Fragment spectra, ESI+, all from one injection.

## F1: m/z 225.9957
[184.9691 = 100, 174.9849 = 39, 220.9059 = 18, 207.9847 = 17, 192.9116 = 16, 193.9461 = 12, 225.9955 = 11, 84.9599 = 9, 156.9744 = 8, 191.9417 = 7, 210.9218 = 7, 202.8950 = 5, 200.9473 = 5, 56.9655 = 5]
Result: Reads as inorganic or metal-containing ion. Eluted at 0.9 min.

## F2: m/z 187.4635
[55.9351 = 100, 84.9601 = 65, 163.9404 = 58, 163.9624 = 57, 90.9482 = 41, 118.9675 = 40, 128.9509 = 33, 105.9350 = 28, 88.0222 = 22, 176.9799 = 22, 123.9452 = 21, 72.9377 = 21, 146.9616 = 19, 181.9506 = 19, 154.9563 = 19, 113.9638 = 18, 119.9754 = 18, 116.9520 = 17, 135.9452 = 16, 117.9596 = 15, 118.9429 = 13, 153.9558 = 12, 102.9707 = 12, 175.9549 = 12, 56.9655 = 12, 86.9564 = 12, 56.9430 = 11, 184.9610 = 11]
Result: Reads as inorganic or metal-containing ion. Eluted at 0.9 min.

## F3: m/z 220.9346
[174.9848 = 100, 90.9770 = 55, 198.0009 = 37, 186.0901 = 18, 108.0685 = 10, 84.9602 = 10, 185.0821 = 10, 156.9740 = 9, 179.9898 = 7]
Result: Reads as inorganic or metal-containing ion. Eluted at 0.9 min.

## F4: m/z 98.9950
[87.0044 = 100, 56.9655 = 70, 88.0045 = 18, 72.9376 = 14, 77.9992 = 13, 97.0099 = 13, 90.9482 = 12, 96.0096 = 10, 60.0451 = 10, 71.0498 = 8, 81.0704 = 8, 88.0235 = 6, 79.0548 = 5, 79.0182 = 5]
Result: Unassigned. Eluted at 0.9 min.

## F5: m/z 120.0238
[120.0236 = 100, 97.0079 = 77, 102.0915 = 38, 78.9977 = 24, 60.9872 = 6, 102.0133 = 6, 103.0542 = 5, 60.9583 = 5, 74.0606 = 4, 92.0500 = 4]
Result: No annotation. Eluted at 0.9 min.

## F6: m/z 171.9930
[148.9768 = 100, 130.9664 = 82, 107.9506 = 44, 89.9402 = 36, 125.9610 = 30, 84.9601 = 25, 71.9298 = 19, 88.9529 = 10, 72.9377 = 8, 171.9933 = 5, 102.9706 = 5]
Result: Reads as inorganic or metal-containing ion. Eluted at 0.9 min.

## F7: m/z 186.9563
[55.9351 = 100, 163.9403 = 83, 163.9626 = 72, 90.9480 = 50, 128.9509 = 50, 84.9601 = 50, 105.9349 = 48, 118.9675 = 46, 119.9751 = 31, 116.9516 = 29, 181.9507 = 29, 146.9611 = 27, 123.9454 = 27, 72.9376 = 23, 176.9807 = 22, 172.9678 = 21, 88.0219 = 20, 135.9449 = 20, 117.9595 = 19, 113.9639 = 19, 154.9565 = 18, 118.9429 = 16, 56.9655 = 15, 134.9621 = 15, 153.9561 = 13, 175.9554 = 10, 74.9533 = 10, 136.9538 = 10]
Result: Reads as inorganic or metal-containing ion. Eluted at 0.9 min.

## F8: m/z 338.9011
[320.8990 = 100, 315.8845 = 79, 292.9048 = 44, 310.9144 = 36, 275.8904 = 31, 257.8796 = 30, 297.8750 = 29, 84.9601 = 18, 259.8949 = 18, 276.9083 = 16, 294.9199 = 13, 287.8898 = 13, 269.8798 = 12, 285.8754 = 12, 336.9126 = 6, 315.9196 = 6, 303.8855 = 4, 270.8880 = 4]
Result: Reads as inorganic or metal-containing ion. Eluted at 0.8 min.

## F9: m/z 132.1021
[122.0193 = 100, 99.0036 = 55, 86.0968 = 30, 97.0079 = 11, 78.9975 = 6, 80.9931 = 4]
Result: Composition C6H14NO2+; not identified further. Much of the strong signal is not assigned to this ion. Eluted at 0.9 min.

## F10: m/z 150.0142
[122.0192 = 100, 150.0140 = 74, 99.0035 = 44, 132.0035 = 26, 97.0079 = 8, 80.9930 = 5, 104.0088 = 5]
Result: Mass differences fit H2O to 132.0035, CO to 122.0192. Eluted at 0.8 min.

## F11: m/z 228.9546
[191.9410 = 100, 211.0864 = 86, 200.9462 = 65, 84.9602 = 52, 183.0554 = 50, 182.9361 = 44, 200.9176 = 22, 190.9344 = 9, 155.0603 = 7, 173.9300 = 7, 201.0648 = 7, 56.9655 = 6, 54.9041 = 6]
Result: Reads as inorganic or metal-containing ion. Eluted at 0.8 min.

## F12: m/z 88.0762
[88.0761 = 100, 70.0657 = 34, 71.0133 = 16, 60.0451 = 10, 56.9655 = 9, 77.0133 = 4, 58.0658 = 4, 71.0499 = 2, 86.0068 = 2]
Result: C4H10NO+; most likely C4H9NO as [M+H]+. No structure assigned. Eluted at 0.9 min.
Annotated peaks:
  58.0658: C3H8N+ (CH2O lost)
  60.0451: C2H6NO+ (C2H4 lost)
  70.0657: C4H8N+ (H2O lost)
  71.0499: C4H7O+ (NH3 lost)
  88.0761: C4H10NO+ precursor
Ranked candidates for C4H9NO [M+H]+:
  N-ethylacetamide, CCNC(C)=O, p=0.43
  3-methylazetidin-2-ol, CC1CNC1O, p=0.06
  1-methylazetidin-2-ol, CN1CCC1O, p=0.06
  2-methylazetidin-2-ol, CC1(O)CCN1, p=0.04
  something else, p=0.41

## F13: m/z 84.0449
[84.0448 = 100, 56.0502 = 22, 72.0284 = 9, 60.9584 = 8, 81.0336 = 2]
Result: Mass differences fit CO to 56.0502. Small ions: 56.0502 C3H6N+. Eluted at 0.9 min.

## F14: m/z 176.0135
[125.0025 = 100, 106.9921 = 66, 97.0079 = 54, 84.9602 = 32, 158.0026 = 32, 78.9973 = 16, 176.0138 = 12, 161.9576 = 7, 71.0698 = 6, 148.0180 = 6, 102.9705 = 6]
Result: Likely calcium adduct ion: CaC6H6N3O+. Eluted at 0.9 min.

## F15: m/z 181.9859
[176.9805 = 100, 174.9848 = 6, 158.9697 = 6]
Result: Reads as inorganic or metal-containing ion. Eluted at 0.9 min.

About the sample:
Acquired on: Q Exactive Plus
This injection: extract: methanol/dichloromethane/ethyl acetate/acetonitrile 1:1:1:1; method: C18 reverse phase, positive mode, Q Exactive Plus; run type: standard
Data set: Universtiy of Oklahoma USA soils 2019
Repository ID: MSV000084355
